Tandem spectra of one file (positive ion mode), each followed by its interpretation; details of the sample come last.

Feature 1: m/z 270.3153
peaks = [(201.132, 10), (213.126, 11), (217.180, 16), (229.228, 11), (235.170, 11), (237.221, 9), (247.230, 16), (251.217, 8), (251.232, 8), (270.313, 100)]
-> Tentative composition C18H40N+. Observed at 6.8 min.

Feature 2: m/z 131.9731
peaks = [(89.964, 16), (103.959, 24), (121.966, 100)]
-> Reads as inorganic or metal-containing ion. Estimated probability 0.80. Observed at 6.9 min.

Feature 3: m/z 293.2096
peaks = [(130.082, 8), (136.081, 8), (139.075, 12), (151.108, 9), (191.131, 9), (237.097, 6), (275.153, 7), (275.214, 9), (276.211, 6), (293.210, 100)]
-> Tentative composition C18H29O3+. This scan alone may not settle the call. Observed at 6.8 min.

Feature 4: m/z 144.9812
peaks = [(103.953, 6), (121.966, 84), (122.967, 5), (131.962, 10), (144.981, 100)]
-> Reads as inorganic or metal-containing ion. Estimated probability 0.80. Observed at 6.9 min.

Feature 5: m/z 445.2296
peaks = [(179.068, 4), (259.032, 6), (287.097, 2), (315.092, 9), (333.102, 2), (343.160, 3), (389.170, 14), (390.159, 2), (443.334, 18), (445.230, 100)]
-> Tentative composition C20H39NaO7P+. This ion alone may not settle the call. Observed at 6.8 min.

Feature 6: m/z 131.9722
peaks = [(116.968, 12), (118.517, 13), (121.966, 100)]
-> Reads as inorganic or metal-containing ion. This scan alone may not settle the call. Estimated probability 0.76. Observed at 6.9 min.

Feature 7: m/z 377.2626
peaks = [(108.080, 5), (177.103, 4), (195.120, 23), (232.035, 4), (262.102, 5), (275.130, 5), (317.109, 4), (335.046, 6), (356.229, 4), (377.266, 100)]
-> The ion is C21H38NaO4+. This ion alone may not settle the call. Observed at 6.9 min.

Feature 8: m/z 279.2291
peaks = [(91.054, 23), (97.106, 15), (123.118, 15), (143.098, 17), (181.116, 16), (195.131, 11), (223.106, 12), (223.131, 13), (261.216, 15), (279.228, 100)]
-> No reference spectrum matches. Formula: undetermined. Observed at 7.0 min.

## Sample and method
MS platform: maXis
Run type: blank
Data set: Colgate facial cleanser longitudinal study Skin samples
Keywords: Facial cleanser, skin, temporal
